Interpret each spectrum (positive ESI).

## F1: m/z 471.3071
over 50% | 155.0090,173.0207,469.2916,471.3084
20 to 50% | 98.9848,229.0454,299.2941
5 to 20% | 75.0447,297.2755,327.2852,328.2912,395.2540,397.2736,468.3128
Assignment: Assigned ions: 155.0090 C3H8O5P+, 98.9848 H4O4P+. Tentatively the lipid LPG O-16:0 (C22H47O8P, [M+H]+). tR 8.0 min.

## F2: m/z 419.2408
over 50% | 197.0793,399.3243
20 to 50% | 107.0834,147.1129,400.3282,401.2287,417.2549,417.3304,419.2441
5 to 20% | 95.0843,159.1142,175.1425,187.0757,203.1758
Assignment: Precursor loses H2O to 401.2287. Ion formula probably C24H35O6+. A better scan would help confirm this. Much of the strong signal is not assigned to this ion. tR 8.0 min.

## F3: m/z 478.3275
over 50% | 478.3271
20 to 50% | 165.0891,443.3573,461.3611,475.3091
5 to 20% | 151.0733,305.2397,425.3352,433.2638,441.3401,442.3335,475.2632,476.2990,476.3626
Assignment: No annotation. tR 8.0 min.

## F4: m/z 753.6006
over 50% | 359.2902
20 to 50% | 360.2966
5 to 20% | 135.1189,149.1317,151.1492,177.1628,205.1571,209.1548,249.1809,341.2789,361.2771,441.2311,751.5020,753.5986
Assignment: Ion formula probably C48H81O6+. tR 8.0 min.

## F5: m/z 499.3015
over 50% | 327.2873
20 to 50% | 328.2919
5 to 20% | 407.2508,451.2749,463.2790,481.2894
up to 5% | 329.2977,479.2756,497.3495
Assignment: Peaks explained: 481.2894 C23H46O8P+, 463.2790 C23H44O7P+, 451.2749 C22H44O7P+, 407.2508 C20H40O6P+, 327.2873 C20H39O3+. Likely formula C23H47O9P ([M+H]+, ion C23H48O9P+). Likely class: Glycerophospholipids. tR 8.1 min.

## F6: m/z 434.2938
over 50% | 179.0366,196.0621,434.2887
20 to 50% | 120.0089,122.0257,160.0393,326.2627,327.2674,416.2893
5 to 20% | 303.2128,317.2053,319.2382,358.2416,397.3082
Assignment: Ion formula probably C22H44NO5S+. A better scan would help confirm this. tR 8.2 min.
Structure candidates for C22H43NO5S [M+H]+, most likely first: 0.14 CCCCCCCCCCCCCCCC(=O)NC(CSCC(O)CO)C(=O)O; 0.86 not listed

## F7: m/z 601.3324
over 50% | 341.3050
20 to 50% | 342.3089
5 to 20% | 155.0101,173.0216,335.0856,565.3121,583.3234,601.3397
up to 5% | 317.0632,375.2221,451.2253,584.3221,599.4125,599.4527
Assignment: Precursor loses H2O to 583.3234. Fragment formulas: 583.3234 C27H52O11P+, 565.3121 C27H50O10P+, 341.3050 C21H41O3+, 155.0101 C3H8O5P+. Likely the lipid LPI 18:0 (C27H53O12P, [M+H]+). tR 8.3 min.

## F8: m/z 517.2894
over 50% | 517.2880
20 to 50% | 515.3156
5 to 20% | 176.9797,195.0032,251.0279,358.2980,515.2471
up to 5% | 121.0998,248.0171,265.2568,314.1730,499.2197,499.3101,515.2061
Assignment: Ion formula probably C24H47NaO8P+. A better scan would help confirm this. tR 8.3 min.

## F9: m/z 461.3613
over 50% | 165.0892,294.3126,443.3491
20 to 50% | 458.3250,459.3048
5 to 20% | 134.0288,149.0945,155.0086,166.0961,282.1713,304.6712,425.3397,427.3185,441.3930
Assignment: Precursor loses H2O to 443.3491, 2 H2O to 425.3397. Assigned ions: 443.3491 C29H47O3+, 427.3185 C28H43O3+, 165.0892 C10H13O2+. Ion formula probably C29H49O4+. tR 8.6 min.

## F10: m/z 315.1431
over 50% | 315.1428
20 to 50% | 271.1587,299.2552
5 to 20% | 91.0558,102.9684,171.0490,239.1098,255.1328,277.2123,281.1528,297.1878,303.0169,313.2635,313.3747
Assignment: No confident match or formula. tR 8.7 min.

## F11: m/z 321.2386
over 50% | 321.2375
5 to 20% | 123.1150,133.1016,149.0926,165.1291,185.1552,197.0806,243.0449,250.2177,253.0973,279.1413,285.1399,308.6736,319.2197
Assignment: Ion formula probably C20H33O3+. A better scan would help confirm this. tR 8.7 min.

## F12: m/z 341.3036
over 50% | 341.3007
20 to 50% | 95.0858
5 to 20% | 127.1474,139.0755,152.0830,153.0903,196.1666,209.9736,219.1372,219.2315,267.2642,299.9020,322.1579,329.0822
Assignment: Ion formula probably C21H41O3+. A better scan would help confirm this. tR 8.9 min.

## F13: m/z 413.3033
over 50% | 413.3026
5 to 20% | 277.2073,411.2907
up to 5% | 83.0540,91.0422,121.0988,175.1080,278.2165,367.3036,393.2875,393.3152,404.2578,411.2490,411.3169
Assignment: Ion formula probably C27H41O3+. A better scan would help confirm this. tR 8.9 min.

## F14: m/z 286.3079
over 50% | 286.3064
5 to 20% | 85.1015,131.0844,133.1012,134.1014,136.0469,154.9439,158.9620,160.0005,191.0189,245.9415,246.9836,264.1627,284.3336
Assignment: Fragments with one fitting formula: 85.1015 C6H13+. tR 9.0 min.

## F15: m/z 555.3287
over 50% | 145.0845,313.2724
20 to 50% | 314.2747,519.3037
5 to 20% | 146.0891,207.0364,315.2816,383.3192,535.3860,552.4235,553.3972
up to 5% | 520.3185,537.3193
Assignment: Precursor loses 2 H2O to 519.3037. Fragment formulas: 537.3193 C26H50O9P+, 519.3037 C26H48O8P+, 313.2724 C19H37O3+, 145.0845 C7H13O3+. Likely formula C26H51O10P ([M+H]+, ion C26H52O10P+). tR 9.0 min.

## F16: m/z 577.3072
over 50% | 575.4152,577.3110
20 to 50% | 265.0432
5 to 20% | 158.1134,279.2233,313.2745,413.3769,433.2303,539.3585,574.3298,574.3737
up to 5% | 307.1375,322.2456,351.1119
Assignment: Ion formula probably C26H51NaO10P+. Another ion of the same compound would help confirm this. tR 9.0 min.

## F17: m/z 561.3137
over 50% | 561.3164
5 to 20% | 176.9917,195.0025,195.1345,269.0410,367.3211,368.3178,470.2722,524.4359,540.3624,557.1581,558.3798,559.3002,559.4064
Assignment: Tentatively the lipid LPG 20:1 (C26H51O9P, [M+Na]+). Another ion of the same compound would help confirm this. tR 9.1 min.

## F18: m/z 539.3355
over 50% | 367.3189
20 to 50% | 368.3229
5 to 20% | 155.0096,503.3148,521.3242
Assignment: Precursor loses H2O to 521.3242, 2 H2O to 503.3148. Tentatively the lipid LPG 20:1 (C26H51O9P, [M+H]+). tR 9.1 min.

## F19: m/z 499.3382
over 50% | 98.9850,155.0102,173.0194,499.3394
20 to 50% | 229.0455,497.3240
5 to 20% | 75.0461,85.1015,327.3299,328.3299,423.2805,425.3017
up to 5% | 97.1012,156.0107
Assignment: Fragments: 425.3017 C21H46O6P+, 423.2805 C21H44O6P+, 229.0455 C6H14O7P+, 173.0194 C3H10O6P+, 98.9850 H4O4P+, 85.1015 C6H13+. Tentatively the lipid LPG O-18:0 (C24H51O8P, [M+H]+). tR 9.1 min.

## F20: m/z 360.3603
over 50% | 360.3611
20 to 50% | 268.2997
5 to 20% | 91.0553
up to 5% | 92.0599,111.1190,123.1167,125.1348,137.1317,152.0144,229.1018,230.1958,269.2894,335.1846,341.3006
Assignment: Peaks explained: 268.2997 C18H38N+, 137.1317 C10H17+, 123.1167 C9H15+, 91.0553 C7H7+. [M]+ of C25H46N; a weak lead is Cetalkonium, CCCCCCCCCCCCCCCC[N+](C)(C)Cc1ccccc1 or something close to it. tR 9.2 min.
Structure candidates, most likely first: 0.61 Cetalkonium, CCCCCCCCCCCCCCCC[N+](C)(C)Cc1ccccc1 as [M]+; 0.03 N-benzyloctadecan-1-amine, CCCCCCCCCCCCCCCCCCNCc1ccccc1 as [M+H]+; 0.03 benzyl-decyl-heptyl-methylazanium, CCCCCCCCCC[N+](C)(CCCCCCC)Cc1ccccc1 as [M]+; 0.33 not listed

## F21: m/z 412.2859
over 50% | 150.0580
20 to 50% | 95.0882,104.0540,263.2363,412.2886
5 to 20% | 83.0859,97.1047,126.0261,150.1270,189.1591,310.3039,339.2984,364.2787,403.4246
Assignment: Peaks explained: 263.2363 C18H31O+, 150.0580 C5H12NO2S+. Tentatively the lipid FA 18:2 amide of methionine (C23H41NO3S, [M+H]+). tR 9.4 min.

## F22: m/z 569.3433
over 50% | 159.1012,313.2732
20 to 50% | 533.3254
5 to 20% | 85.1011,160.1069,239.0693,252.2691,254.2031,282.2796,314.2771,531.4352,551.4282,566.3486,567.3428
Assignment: Precursor loses 2 H2O to 533.3254. Fragment formulas: 313.2732 C19H37O3+, 159.1012 C8H15O3+, 85.1011 C6H13+. Likely formula C27H53O10P ([M+H]+, ion C27H54O10P+). tR 9.4 min.

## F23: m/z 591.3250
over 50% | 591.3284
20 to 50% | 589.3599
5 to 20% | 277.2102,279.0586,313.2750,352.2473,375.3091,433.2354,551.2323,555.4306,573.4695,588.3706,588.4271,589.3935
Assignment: The ion is C27H53NaO10P+. Another ion of the same compound would help confirm this. tR 9.4 min.

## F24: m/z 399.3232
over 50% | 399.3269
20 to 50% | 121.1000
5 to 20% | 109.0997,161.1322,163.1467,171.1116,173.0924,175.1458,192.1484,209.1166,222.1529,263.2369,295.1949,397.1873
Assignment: Fragment formulas: 161.1322 C12H17+, 121.1000 C9H13+. Ion formula probably C27H43O2+. tR 9.5 min.

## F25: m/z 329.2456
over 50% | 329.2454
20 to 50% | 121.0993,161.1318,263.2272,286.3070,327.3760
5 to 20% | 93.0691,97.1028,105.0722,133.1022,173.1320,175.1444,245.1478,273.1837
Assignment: Precursor loses C4H8 to 273.1837. Fragments: 161.1318 C12H17+, 121.0993 C9H13+. Ion formula probably C22H33O2+. tR 9.6 min.

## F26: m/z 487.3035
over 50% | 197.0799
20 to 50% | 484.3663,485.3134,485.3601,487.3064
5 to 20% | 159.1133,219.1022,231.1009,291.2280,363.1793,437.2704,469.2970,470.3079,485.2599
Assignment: Precursor loses H2O to 469.2970. Fragments: 469.2970 C29H41O5+, 437.2704 C28H37O4+, 363.1793 C20H27O6+, 291.2280 C19H31O2+, 219.1022 C13H15O3+, 197.0799 C10H13O4+. Ion formula probably C29H43O6+. tR 9.6 min.
Structure candidates for C29H42O6 [M+H]+, most likely first: 0.14 Kendomycin, CC1=CC(C)CCC2OC(C3=C(O)C(=O)C(C)=C4OC(O)(C=C43)C(C)CC(C)C1)C(C)C(O)C2C; 0.86 not listed

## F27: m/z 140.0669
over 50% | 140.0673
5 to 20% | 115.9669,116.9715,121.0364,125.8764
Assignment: Ion formula probably C5H11NNaO2+. Another ion of the same compound would help confirm this. tR 9.7 min.

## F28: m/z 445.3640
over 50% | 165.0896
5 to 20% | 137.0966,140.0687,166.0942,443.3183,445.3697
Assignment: Likely formula C29H48O3 ([M+H]+, ion C29H49O3+). A better scan would help confirm this. tR 9.7 min.
Structure candidates for C29H48O3 [M+H]+, most likely first: 0.08 Cc1c(C)c2c(c(C)c1O)CCC(C)(CCCC(C)CCCC(C)CCCC(C)C=O)O2 (in silico); 0.04 Cc1c(C)c2c(c(C)c1O)CCC(C)(CCCC(C)CCCC(C)CCCC1(C)CO1)O2 (in silico); 0.03 Cc1c(C)c2c(c(C)c1O)CC(=O)C(C)(CCCC(C)CCCC(C)CCCC(C)C)O2; 0.85 not listed

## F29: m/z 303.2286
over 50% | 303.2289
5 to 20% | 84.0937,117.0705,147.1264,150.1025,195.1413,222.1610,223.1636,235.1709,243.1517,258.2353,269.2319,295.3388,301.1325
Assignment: The ion is C18H32NaO2+. Another ion of the same compound would help confirm this. tR 9.8 min.

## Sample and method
Sample origin: Mus musculus
Instrument: maXis
Sample metadata: treatment: high-fat diet; material: feces; genotype: Iga knockout; method: reverse phase C18, ESI positive, maXis Impact HD; extract: ethanol-water (9:1); strain: FVB; health: FVB, NASH driven HCC, no IgA; antibiotics: none; time: 5 months
Title: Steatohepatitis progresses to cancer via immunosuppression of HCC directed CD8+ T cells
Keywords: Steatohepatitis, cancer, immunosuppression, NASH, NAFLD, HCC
